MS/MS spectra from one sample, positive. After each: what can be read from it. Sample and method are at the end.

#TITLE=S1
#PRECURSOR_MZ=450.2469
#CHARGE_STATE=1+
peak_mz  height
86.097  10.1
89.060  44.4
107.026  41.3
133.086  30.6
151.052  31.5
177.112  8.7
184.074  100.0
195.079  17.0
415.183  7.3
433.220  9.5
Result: By mass alone: 133.086 C6H13O3+, 89.060 C4H9O2+, 86.097 C5H12N+. Often a marker: 133.086 (polyethylene glycol unit), 89.060 (polyethylene glycol unit); isomers are possible. No confident formula. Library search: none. Elutes at 308 s.

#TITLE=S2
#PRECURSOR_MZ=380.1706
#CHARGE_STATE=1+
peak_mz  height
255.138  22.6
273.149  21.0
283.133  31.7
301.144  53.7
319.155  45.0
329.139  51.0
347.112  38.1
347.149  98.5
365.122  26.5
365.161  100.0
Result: The ion is C19H26NO7+. This scan alone may not settle the call. Elutes at 311 s.

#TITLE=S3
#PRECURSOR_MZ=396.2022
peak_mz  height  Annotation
287.128  34.6  C17H19O4+
315.123  59.7  C18H19O5+ (C2H11NO2 lost)
315.160  53.1  C19H23O4+ (CH7NO3 lost)
333.134  52.5  C18H21O6+ (C2H9NO lost)
333.171  34.6  C19H25O5+ (CH5NO2 lost)
343.155  64.2  C20H23O5+ (2 H2O + NH3 lost)
361.128  100.0
361.166  97.8  C20H25O6+ (H2O + NH3 lost)
379.139  90.1
379.177  78.7  C20H27O7+ (NH3 lost)
Result: C20H30NO7+; most likely C20H26O7 as [M+NH4]+. No structure assigned. Elutes at 315 s.

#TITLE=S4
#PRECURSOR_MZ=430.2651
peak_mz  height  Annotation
80.055  14.5
87.044  37.9  C4H7O2+
89.060  100.0  C4H9O2+
102.068  13.8
103.039  85.9  C4H7O3+
133.086  62.6  C6H13O3+
177.112  23.9  C8H17O4+
349.129  11.9
395.133  14.5
395.172  13.5
Result: C18H40NO10+; most likely C18H36O10 as [M+NH4]+. No structure assigned. Elutes at 306 s.
Chance of each structure for C18H36O10 [M+NH4]+: CCOC(=O)COCCOCCOCCOCCOCCOCCOCCO: 6% | COC(=O)CCOCCOCCOCCOCCOCCOCCOCCO: 6% | none of these: 88%

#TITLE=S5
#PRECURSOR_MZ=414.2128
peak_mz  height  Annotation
287.128  33.2  C17H19O4+
315.159  37.3  C19H23O4+ (CH9NO4 lost)
319.118  38.1  C17H19O6+ (C3H13NO2 lost)
333.133  54.0  C18H21O6+ (C2H11NO2 lost)
351.144  55.2  C18H23O7+ (C2H9NO lost)
361.128  50.2
361.166  57.4  C20H25O6+ (2 H2O + NH3 lost)
379.138  100.0
379.177  51.2
397.146  56.4
Result: C20H32NO8+; most likely C20H28O8 as [M+NH4]+. No structure assigned. Elutes at 310 s.

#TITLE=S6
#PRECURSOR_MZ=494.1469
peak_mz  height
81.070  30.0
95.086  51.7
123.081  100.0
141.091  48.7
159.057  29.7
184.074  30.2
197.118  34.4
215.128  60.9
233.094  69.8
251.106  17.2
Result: By mass alone: 141.091 C8H13O2+, 123.081 C8H11O+, 95.086 C7H11+, 81.070 C6H9+. No confident formula. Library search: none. Elutes at 323 s.

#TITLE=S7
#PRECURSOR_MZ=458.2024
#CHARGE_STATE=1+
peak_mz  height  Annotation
317.139  30.1  C18H21O5+
345.133  36.5  C19H21O6+
359.149  51.1  C20H23O6+ (CH9NO4 lost)
363.146  37.6
377.122  31.6
377.160  64.3  C20H25O7+ (CH7NO3 lost)
387.142  39.9
391.142  34.0
405.155  79.3  C21H25O8+ (2 H2O + NH3 lost)
423.170  100.0
Result: C21H32NO10+; most likely C21H28O10 as [M+NH4]+. No structure assigned. Elutes at 305 s.

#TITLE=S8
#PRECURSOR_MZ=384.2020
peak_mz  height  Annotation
285.149  30.9  C18H21O3+ (CH9NO4 lost)
303.123  53.5  C17H19O5+ (C2H11NO2 lost)
303.159  47.4  C18H23O4+ (CH7NO3 lost)
321.134  51.2  C17H21O6+ (C2H9NO lost)
331.117  35.3
331.154  49.6  C19H23O5+ (2 H2O + NH3 lost)
349.128  100.0
349.166  64.2  C19H25O6+ (H2O + NH3 lost)
367.139  63.9
367.177  42.4  C19H27O7+ (NH3 lost)
Result: C19H30NO7+; most likely C19H26O7 as [M+NH4]+. No structure assigned. Elutes at 311 s.

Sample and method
Source given for the study: Ocean Environmental Samples
MS platform: Q Exactive
Sample: method: Q Exactive
Project: 220420 EcoHABMBARI0421 EnvMetabOrbi
